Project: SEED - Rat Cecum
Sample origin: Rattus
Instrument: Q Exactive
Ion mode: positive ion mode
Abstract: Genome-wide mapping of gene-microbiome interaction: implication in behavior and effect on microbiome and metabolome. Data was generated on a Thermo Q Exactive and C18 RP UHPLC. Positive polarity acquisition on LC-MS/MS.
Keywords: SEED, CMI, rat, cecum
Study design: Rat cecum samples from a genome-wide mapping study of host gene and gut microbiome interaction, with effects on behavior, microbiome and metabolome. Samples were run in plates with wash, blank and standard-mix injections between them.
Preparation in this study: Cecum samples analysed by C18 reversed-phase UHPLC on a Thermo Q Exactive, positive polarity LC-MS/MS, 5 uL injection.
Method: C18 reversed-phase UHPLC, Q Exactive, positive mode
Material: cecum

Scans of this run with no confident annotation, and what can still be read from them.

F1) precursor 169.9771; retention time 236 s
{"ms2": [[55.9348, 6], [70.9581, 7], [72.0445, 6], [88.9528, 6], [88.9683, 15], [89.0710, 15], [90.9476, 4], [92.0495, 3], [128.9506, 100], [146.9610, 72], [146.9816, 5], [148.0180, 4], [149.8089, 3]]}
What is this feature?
Reads as inorganic or metal-containing ion.

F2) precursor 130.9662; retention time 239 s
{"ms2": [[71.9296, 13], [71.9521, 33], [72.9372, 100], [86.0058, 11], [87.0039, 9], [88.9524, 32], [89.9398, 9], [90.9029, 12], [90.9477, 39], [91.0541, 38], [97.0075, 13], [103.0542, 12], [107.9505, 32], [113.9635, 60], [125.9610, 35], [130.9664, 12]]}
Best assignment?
Reads as inorganic or metal-containing ion.

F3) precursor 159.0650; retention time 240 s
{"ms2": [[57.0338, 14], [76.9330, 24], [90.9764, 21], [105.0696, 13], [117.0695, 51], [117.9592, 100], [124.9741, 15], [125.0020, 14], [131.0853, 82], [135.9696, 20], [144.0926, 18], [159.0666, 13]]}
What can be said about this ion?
Ion formula probably C7H11O4+. This scan alone may not settle the call.

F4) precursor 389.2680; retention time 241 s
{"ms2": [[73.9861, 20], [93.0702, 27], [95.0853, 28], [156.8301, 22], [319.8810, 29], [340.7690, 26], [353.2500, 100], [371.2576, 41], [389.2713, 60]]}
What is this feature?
Likely formula C24H36O4 ([M+H]+, ion C24H37O4+).

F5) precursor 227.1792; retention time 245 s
{"ms2": [[73.0680, 5], [86.1234, 5], [143.0851, 10, "C11H11+ (C6H12 lost)"], [154.8334, 5], [157.0603, 6], [157.1013, 12, "C12H13+ (C5H10 lost)"], [171.1170, 30, "C13H15+ (C4H8 lost)"], [177.0081, 7], [185.1330, 20, "C14H17+ (C3H6 lost)"], [205.0234, 5], [215.1260, 6], [227.1793, 100, "precursor"]]}
Which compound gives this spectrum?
The ion is C17H23+. This scan alone may not settle the call.

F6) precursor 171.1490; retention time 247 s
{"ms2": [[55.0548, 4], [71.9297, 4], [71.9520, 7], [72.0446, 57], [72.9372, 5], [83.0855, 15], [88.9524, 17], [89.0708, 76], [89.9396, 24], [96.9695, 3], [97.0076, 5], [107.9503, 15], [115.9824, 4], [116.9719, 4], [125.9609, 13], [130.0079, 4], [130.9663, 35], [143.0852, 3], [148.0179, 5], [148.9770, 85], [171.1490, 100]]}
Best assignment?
Ion formula probably C9H19N2O+.

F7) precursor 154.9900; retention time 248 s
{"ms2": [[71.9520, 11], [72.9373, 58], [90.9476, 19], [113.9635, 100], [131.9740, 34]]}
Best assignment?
Reads as inorganic or metal-containing ion.

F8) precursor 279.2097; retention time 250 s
{"ms2": [[52.0545, 5], [54.0353, 4], [67.0546, 4, "C5H7+"], [95.0856, 10, "C7H11+ (C14H16 lost)"], [171.1169, 11, "C13H15+ (C8H12 lost)"], [183.1160, 6, "C14H15+ (C7H12 lost)"], [223.1482, 18, "C17H19+ (C4H8 lost)"], [237.1631, 6, "C18H21+ (C3H6 lost)"], [237.8753, 4], [279.2097, 100, "precursor"]]}
What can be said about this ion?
Ion formula probably C21H27+. This scan alone may not settle the call.

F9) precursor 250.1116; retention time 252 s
{"ms2": [[69.0701, 16, "C5H9+ (C6H7N5S lost)"], [134.0458, 7, "C5H4N5+ (C6H12S lost)"], [182.0492, 100, "C6H8N5S+ (C5H8 lost)"], [194.0493, 14, "C7H8N5S+ (C4H8 lost)"], [250.1114, 44, "precursor"]]}
What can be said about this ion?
Tentatively N-(3-methylbut-2-enyl)-2-methylsulfanyl-7H-purin-6-amine, CSc1nc(NCC=C(C)C)c2[nH]cnc2n1 (C11H15N5S, [M+H]+).
Ranked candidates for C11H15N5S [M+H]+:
- 62% N-(3-methylbut-2-enyl)-2-methylsulfanyl-7H-purin-6-amine, CSc1nc(NCC=C(C)C)c2[nH]cnc2n1
- 38% none of these

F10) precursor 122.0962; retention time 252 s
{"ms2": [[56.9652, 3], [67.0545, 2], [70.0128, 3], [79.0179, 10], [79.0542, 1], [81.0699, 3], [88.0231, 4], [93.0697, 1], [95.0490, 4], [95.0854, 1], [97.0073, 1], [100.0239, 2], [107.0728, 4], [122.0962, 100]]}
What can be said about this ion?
Likely formula C8H11N ([M+H]+, ion C8H12N+).

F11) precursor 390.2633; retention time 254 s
{"ms2": [[55.0548, 2, "C4H7+"], [79.0629, 2], [101.0597, 4, "C5H9O2+"], [122.9805, 2], [152.0385, 2], [215.8009, 2], [229.2640, 2], [272.2009, 17, "C18H26NO+ (C5H10O3 lost)"], [290.2111, 11, "C18H28NO2+ (C5H8O2 lost)"], [390.2639, 100, "precursor"]]}
Which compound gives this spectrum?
The ion is C23H36NO4+. This scan alone may not settle the call.

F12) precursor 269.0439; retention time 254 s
{"ms2": [[197.0593, 17, "C13H9O2+ (C2O3 lost)"], [224.0023, 4], [241.0489, 17, "C14H9O4+ (CO lost)"], [267.2334, 4], [269.0436, 100, "precursor"]]}
What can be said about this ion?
Likely formula C15H8O5 ([M+H]+, ion C15H9O5+).

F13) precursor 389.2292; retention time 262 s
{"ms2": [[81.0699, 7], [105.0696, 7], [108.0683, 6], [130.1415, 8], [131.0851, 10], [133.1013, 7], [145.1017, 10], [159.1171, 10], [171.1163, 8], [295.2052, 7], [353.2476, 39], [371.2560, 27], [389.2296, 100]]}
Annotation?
Likely formula C21H34O5 ([M+Na]+, ion C21H34NaO5+).

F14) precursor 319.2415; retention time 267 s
{"ms2": [[81.0698, 3, "C6H9+"], [95.0853, 7, "C7H11+"], [105.0698, 2, "C8H9+"], [107.0853, 6, "C8H11+"], [109.1011, 6, "C8H13+"], [121.1012, 3, "C9H13+ (C15H18 lost)"], [123.1160, 2, "C9H15+ (C15H16 lost)"], [135.1164, 2, "C10H15+ (C14H16 lost)"], [147.1160, 2, "C11H15+ (C13H16 lost)"], [159.1168, 15, "C12H15+ (C12H16 lost)"], [173.1318, 2, "C13H17+ (C11H14 lost)"], [185.1335, 3], [195.1159, 3, "C15H15+ (C9H16 lost)"], [197.1314, 2, "C15H17+ (C9H14 lost)"], [209.1319, 13, "C16H17+ (C8H14 lost)"], [211.1480, 6, "C16H19+ (C8H12 lost)"], [223.1481, 15, "C17H19+ (C7H12 lost)"], [237.1633, 6, "C18H21+ (C6H10 lost)"], [249.1640, 2, "C19H21+ (C5H10 lost)"], [263.1787, 12, "C20H23+ (C4H8 lost)"], [277.1938, 3, "C21H25+ (C3H6 lost)"], [319.2416, 100, "precursor"]]}
Which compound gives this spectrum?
Ion formula probably C24H31+.

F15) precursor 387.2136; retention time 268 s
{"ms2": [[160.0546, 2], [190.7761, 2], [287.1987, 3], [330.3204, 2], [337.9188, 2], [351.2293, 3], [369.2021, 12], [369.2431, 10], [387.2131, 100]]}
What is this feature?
Likely formula C21H32O5 ([M+Na]+, ion C21H32NaO5+).

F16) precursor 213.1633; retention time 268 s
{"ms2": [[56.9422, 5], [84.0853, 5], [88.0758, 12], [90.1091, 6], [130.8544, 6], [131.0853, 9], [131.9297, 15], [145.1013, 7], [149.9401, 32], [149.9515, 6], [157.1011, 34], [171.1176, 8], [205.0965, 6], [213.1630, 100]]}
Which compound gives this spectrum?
The ion is C16H21+. This scan alone may not settle the call.

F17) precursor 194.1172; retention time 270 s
{"ms2": [[58.0655, 19, "C3H8N+ (C8H8O2 lost)"], [71.9520, 27], [81.0700, 3, "C6H9+ (C5H7NO2 lost)"], [93.0698, 2], [95.0851, 2], [107.0489, 2], [107.0852, 2], [111.9681, 11], [112.9663, 2], [112.9784, 11], [129.9788, 2], [130.9889, 10], [133.1009, 10, "C10H13+ (CH3NO2 lost)"], [135.0438, 61, "C8H7O2+ (C3H9N lost)"], [135.1165, 8, "C10H15+ (CHNO2 lost)"], [147.1164, 3], [148.9771, 2], [177.1271, 3], [194.1172, 100, "precursor"]]}
Best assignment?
Likely formula C11H16NO2 ([M]+, ion C11H16NO2+).
Ranked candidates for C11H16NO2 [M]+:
- 48% (4-carboxyphenyl)methyl-trimethylazanium, C[N+](C)(C)Cc1ccc(C(=O)O)cc1
- 3% (3-carboxyphenyl)methyl-trimethylazanium, C[N+](C)(C)Cc1cccc(C(=O)O)c1
- 49% none of these

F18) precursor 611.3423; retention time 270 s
{"ms2": [[108.0804, 18, "C7H10N+"], [126.0912, 6, "C7H12NO+"], [150.0911, 39, "C9H12NO+"], [168.1017, 100, "C9H14NO2+"], [169.1054, 6], [233.1641, 4], [275.1751, 18, "C16H23N2O2+"], [293.1852, 49, "C16H25N2O3+"], [294.1880, 5]]}
What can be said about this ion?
Ion formula probably C33H47N4O7+. Likely class: Tetrapyrroles and derivatives. This scan alone may not settle the call.

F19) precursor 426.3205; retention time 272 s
{"ms2": [[95.0858, 7, "C7H11+"], [105.0702, 5, "C8H9+"], [107.0855, 7, "C8H11+"], [119.0860, 7, "C9H11+"], [121.1016, 7, "C9H13+"], [135.1169, 7, "C10H15+"], [145.1022, 6], [147.1167, 6, "C11H15+"], [149.1330, 5, "C11H17+"], [159.1162, 26, "C12H15+"], [161.1332, 16, "C12H17+"], [163.1119, 5, "C11H15O+"], [173.1327, 16, "C13H17+"], [177.1270, 6, "C12H17O+"], [193.1222, 8, "C12H17O2+"], [213.1636, 5, "C16H21+"], [319.2422, 7], [337.2527, 37, "C24H33O+ (H11NO4 lost)"], [355.2628, 100, "C24H35O2+ (H9NO3 lost)"], [356.2661, 16], [373.2747, 27, "C24H37O3+ (2 H2O + NH3 lost)"], [374.2752, 5]]}
What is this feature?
[M+NH4]+ of C24H40O5, probably Muricholic acid, CC(CCC(=O)O)C1CCC2C3C(O)C(O)C4CC(O)CCC4(C)C3CCC12C. Likely class: Steroids and steroid derivatives.
Ranked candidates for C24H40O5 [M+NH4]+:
- 72% Muricholic acid, CC(CCC(=O)O)C1CCC2C3C(O)C(O)C4CC(O)CCC4(C)C3CCC12C
- 5% CC(CCC(=O)O)C1CCC2C3C(O)CC4CC(O)CCC4(C)C3C(O)CC12C
- 23% none of these

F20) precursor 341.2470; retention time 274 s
{"ms2": [[93.0698, 4, "C7H9+"], [95.0855, 9, "C7H11+"], [105.0697, 7, "C8H9+"], [107.0855, 13, "C8H11+"], [109.1013, 6, "C8H13+"], [119.0852, 8, "C9H11+"], [133.1007, 4, "C10H13+"], [145.1010, 7, "C11H13+ (C12H20O2 lost)"], [147.1167, 8, "C11H15+ (C12H18O2 lost)"], [159.1166, 10, "C12H15+ (C11H18O2 lost)"], [161.1322, 10, "C12H17+ (C11H16O2 lost)"], [171.1163, 15, "C13H15+ (C10H18O2 lost)"], [173.1316, 7, "C13H17+ (C10H16O2 lost)"], [185.1322, 7, "C14H17+ (C9H16O2 lost)"], [199.1473, 6, "C15H19+ (C8H14O2 lost)"], [213.1270, 8, "C15H17O+ (C8H16O lost)"], [213.1622, 14], [231.1376, 9, "C15H19O2+ (C8H14 lost)"], [279.2092, 4], [281.2258, 13, "C21H29+ (C2H4O2 lost)"], [323.2375, 11, "C23H31O+ (H2O lost)"], [341.2471, 100, "precursor"]]}
Which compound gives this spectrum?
Likely formula C23H36O4 ([M+H-2H2O]+, ion C23H33O2+). Likely class: Steroids and steroid derivatives.
Ranked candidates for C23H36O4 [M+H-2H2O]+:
- 8% CC(CC(=O)O)C1CCC2C3C=CC4CC(O)CCC4(C)C3CC(O)C12C
- 3% CC(CC(=O)O)C1C=CC2C3C(O)CC4CC(O)CCC4(C)C3CCC12C (in silico)
- 89% none of these

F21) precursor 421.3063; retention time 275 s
{"ms2": [[119.0845, 8, "C9H11+"], [121.1007, 7, "C9H13+"], [187.1478, 9, "C14H19+"], [199.1476, 7, "C15H19+"], [403.2944, 12, "C24H39N2O3+ (H2O lost)"], [421.3047, 100, "precursor"]]}
Best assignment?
Ion formula probably C24H41N2O4+.
Ranked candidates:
- 27% Edifolone, CC12CCC3C(CC=C4CC5(CCC43CCN)OCCO5)C1CCC21OCCO1 as [M+NH4]+
- 4% CNCCCON=C1CCC2(C)C3CCC4(C)C(=O)CCC4C3CC(O)(CO)C2C1 as [M+H]+
- 69% none of these

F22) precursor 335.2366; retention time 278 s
{"ms2": [[76.0316, 5], [93.0701, 8, "C7H9+"], [95.0857, 9, "C7H11+"], [116.9469, 6], [119.0855, 7, "C9H11+"], [121.1013, 8, "C9H13+"], [131.0854, 7, "C10H11+"], [157.1019, 7, "C12H13+ (C12H18O lost)"], [171.1161, 8, "C13H15+ (C11H16O lost)"], [199.1456, 8], [209.1322, 56, "C16H17+ (C8H14O lost)"], [227.1437, 31, "C16H19O+ (C8H12 lost)"], [235.1489, 8, "C18H19+ (C6H12O lost)"], [242.1609, 7], [253.1596, 26], [261.1653, 7], [266.3253, 6], [317.2259, 46, "C24H29+ (H2O lost)"], [335.2384, 100, "precursor"]]}
What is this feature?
Ion formula probably C24H31O+. May be an in-source fragment.
